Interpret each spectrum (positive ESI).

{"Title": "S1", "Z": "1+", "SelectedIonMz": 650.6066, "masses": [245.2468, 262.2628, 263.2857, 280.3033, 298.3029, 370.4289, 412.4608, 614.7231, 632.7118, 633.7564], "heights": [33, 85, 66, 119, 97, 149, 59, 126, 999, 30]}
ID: The ion is C41H80NO4+. This scan alone may not settle the call. Some main peaks are unassigned, so the spectrum may be mixed. It comes off at 23.9 min.

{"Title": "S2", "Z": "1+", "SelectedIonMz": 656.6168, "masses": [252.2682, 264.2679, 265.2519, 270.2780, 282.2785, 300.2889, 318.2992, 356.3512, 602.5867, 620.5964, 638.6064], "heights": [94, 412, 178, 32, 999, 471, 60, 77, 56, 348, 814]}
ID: A weak lead: Cer 40:0;O4, C40H81NO5, [M+H]+. (p = 0.55). It comes off at 24.0 min.
Peak formulas, by exact mass: 252.2682 C17H34N+ | 264.2679 C18H34N+ | 265.2519 C18H33O+ | 282.2785 C18H36NO+ | 300.2889 C18H38NO2+ | 318.2992 C18H40NO3+ | 356.3512 C22H46NO2+ | 602.5867 C40H76NO2+ (3 H2O lost) | 620.5964 C40H78NO3+ (2 H2O lost) | 638.6064 C40H80NO4+ (H2O lost)

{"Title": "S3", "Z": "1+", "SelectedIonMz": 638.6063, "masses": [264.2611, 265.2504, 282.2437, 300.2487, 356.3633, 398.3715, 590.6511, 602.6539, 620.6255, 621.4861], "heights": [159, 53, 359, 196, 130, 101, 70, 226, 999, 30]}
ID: Ion formula probably C40H80NO4+. Some main peaks are unassigned, so the spectrum may be mixed. It comes off at 24.0 min.

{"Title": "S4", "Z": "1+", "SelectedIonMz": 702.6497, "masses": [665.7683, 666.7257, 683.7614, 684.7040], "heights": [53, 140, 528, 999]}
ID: Ion formula probably C42H86NO6+. The selected precursor is its M+2 isotope peak. It comes off at 24.0 min.

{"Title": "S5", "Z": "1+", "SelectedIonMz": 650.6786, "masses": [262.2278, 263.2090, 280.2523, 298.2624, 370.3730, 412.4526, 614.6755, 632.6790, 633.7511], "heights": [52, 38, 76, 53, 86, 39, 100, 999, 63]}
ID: Ion formula probably C43H88NO2+. This scan alone may not settle the call. It comes off at 24.1 min.

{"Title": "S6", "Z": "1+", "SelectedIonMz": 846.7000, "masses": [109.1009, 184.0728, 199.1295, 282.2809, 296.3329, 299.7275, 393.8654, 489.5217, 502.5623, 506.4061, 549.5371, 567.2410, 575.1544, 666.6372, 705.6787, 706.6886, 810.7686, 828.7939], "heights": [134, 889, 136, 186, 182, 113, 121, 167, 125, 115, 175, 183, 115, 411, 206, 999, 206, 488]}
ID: Precursor loses C6H12O6 to 666.6372. Low-mass fragments fit 109.1009 C8H13+. No confident formula. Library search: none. It comes off at 24.1 min.

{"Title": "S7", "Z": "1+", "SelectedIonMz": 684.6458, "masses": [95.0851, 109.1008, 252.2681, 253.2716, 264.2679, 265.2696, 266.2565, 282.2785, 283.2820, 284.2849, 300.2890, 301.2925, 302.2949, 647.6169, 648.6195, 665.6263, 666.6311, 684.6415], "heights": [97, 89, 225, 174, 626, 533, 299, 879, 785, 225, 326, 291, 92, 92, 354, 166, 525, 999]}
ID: Low-mass fragments fit 109.1008 C8H13+, 95.0851 C7H11+. No confident formula. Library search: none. It comes off at 24.1 min.

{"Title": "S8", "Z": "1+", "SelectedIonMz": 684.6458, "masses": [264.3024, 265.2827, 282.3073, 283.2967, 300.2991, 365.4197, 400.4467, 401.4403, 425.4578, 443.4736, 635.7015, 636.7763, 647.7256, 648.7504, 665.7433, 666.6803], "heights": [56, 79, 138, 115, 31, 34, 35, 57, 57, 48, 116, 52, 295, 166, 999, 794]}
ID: Ion formula probably C42H86NO5+. This scan alone may not settle the call. Some main peaks are unassigned, so the spectrum may be mixed. It comes off at 24.1 min.

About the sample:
Source given for the study: soil microbial community
Mass spectrometer: LTQ Orbitrap Velos Pro
Preparation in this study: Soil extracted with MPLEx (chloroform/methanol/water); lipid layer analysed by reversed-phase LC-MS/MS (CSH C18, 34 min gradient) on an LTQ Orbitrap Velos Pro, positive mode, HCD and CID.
Sample metadata: material: arid grassland soil; method: LC-MS/MS positive mode, reversed-phase lipidomics; time: 0 min after wet-up; treatment: dry soil, no rewetting
Study: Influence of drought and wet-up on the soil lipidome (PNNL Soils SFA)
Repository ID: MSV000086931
